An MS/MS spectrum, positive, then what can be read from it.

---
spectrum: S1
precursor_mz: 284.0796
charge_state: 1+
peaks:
  70.065: 50  # C4H8N+
  84.081: 29  # C5H10N+
  85.028: 47  # C4H5O2+
  100.022: 66  # C4H6NS+
  110.071: 65
  116.071: 25  # C5H10NO2+
  122.027: 100  # C3H8NO2S+
  133.097: 24
  146.027: 85  # C5H8NO2S+
  152.057: 64
  162.022: 39  # C5H8NO3S+
  164.038: 34  # C5H10NO3S+
  164.930: 48
  181.097: 22
  188.038: 19  # C7H10NO3S+
  209.092: 37
  248.058: 19  # C9H14NO5S+
  284.081: 29  # C9H18NO7S+ precursor
Annotation: Best ion formula, uncertain: C9H18NO7S+. RT = 17 s.
Chance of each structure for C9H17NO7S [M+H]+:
0.39 O=C(O)C1CSC(C(O)C(O)C(O)C(O)CO)N1
0.04 S-glucosyl-cysteine, NC(CSC1OC(CO)C(O)C(O)C1O)C(=O)O
0.57 something else

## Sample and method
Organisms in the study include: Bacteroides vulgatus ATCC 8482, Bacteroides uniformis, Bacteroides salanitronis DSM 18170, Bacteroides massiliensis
MS platform: Q Exactive
Study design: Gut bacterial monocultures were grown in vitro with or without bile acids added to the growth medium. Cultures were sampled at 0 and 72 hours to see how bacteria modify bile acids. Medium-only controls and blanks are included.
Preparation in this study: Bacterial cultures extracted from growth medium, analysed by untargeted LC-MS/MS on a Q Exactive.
This injection: time: 72 h; treatment: bile acids added; material: bacterial culture; strain: G000010185 | Finegoldia magna AO29
Project: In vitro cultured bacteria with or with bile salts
Keywords: Bile acids, Mono-culture
